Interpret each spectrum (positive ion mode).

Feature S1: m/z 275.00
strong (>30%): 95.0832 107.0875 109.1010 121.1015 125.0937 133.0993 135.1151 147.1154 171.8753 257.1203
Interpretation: Likely inorganic or metal-containing ion. A better scan would help confirm this. Observed at 18.1 min.

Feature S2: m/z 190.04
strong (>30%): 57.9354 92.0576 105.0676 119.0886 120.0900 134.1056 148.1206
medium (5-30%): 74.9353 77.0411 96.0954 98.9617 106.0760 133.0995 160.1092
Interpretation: Likely inorganic or metal-containing ion. A better scan would help confirm this. Observed at 18.1 min.

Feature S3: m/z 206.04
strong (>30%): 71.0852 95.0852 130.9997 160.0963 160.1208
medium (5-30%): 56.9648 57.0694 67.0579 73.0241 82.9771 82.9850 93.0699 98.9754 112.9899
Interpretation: Unknown. Observed at 18.1 min.

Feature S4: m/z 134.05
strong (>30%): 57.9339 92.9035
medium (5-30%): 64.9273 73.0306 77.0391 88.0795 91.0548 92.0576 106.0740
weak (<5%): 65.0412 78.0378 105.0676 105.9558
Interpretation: Likely inorganic or metal-containing ion. A better scan would help confirm this. Observed at 18.1 min.

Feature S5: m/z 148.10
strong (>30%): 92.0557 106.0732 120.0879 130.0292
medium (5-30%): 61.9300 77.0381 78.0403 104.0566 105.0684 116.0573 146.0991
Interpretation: Likely inorganic or metal-containing ion. A better scan would help confirm this. Observed at 18.1 min.

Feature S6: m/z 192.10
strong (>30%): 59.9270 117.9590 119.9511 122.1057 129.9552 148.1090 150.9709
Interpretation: Likely inorganic or metal-containing ion. A better scan would help confirm this. Observed at 18.1 min.

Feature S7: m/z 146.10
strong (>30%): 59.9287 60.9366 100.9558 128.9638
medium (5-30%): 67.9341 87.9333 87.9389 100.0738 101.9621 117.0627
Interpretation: Likely inorganic or metal-containing ion. Observed at 18.1 min.

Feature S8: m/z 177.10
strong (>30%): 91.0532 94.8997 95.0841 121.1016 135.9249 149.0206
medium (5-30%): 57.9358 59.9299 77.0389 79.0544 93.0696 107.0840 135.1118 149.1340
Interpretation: By mass alone: 93.0696 C7H9+, 79.0544 C6H7+. Observed at 18.1 min.

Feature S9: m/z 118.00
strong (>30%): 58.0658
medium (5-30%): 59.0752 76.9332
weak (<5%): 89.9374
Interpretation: Likely inorganic or metal-containing ion. A better scan would help confirm this. Observed at 18.1 min.

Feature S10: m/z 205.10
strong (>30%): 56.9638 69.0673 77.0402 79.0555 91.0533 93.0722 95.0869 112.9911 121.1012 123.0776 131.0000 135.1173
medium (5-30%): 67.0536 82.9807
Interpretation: Unassigned. Observed at 18.1 min.

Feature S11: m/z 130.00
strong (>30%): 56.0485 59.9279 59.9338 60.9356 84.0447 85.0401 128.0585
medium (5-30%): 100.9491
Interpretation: Likely inorganic or metal-containing ion. A better scan would help confirm this. Observed at 18.1 min.

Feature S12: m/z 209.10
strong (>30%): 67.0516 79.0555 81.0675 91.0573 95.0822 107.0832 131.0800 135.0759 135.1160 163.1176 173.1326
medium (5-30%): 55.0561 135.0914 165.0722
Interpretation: Likely inorganic or metal-containing ion. A better scan would help confirm this. Observed at 18.1 min.

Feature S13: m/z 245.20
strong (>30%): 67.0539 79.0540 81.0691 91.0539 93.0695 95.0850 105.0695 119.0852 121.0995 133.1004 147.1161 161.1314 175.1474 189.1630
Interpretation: Likely inorganic or metal-containing ion. A better scan would help confirm this. Observed at 18.1 min.

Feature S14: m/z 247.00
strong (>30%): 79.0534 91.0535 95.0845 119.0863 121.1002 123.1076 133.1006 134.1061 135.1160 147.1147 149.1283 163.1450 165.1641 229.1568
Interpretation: Likely inorganic or metal-containing ion. A better scan would help confirm this. Observed at 18.1 min.

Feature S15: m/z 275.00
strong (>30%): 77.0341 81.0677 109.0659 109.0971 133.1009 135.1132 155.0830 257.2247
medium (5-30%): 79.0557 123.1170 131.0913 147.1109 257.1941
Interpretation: Likely inorganic or metal-containing ion. A better scan would help confirm this. Observed at 18.1 min.

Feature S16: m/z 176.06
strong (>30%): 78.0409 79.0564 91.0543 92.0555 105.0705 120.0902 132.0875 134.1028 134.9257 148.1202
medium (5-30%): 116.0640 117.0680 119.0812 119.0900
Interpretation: No confident match or formula. Observed at 18.1 min.

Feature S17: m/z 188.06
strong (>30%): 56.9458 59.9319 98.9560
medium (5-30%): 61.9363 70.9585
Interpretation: Likely inorganic or metal-containing ion. A better scan would help confirm this. Observed at 18.1 min.

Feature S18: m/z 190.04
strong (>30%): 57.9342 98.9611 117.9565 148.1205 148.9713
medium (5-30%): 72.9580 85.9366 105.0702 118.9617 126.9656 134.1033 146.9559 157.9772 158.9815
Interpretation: Likely inorganic or metal-containing ion. Observed at 18.1 min.

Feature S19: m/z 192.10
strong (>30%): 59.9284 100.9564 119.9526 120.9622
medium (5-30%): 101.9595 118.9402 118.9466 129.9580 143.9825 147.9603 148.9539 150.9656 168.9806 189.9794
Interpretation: Likely inorganic or metal-containing ion. A better scan would help confirm this. Observed at 18.1 min.

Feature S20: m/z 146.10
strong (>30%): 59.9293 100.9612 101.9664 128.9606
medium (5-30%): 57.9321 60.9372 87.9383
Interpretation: Likely inorganic or metal-containing ion. Observed at 18.1 min.

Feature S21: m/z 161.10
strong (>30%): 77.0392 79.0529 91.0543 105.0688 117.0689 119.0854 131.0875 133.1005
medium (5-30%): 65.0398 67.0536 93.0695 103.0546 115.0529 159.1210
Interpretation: Not annotated. Observed at 18.2 min.

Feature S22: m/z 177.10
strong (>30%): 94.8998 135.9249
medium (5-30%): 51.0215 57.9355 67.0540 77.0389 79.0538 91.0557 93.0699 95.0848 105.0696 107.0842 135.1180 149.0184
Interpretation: By mass alone: 105.0696 C8H9+, 93.0699 C7H9+, 79.0538 C6H7+, 67.0540 C5H7+. Observed at 18.2 min.

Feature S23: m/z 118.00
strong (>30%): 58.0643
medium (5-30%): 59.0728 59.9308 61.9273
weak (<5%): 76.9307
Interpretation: Likely inorganic or metal-containing ion. A better scan would help confirm this. Observed at 18.2 min.

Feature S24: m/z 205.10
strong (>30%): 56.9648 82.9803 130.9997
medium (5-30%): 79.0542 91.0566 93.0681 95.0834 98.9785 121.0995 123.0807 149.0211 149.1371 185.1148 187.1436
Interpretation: By mass alone: 79.0542 C6H7+. Observed at 18.2 min.

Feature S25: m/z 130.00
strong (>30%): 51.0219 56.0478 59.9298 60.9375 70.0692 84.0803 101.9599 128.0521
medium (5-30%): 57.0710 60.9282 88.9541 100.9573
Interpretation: Likely inorganic or metal-containing ion. A better scan would help confirm this. Observed at 18.2 min.

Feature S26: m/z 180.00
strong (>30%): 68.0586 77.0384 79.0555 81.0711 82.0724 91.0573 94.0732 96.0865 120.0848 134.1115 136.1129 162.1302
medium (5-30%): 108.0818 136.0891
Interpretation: No confident match or formula. Observed at 18.2 min.

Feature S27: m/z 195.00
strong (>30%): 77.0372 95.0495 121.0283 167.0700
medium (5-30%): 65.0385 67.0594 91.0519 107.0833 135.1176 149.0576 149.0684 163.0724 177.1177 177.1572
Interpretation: Unassigned. Observed at 18.2 min.

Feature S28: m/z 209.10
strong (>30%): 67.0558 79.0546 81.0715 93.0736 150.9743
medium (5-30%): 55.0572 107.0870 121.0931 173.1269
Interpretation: Likely inorganic or metal-containing ion. A better scan would help confirm this. Observed at 18.2 min.

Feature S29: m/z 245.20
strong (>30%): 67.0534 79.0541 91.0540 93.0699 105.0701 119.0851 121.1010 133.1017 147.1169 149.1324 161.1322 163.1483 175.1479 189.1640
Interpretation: Likely inorganic or metal-containing ion. A better scan would help confirm this. Observed at 18.2 min.

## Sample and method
Sample origin: Mus musculus
Instrument: ABI Sciex 5600 TripleTOF
Genotype: Ahr heterozygous (Ahr+/-)
Treatment: none (chow diet)
Material: serum
Sample: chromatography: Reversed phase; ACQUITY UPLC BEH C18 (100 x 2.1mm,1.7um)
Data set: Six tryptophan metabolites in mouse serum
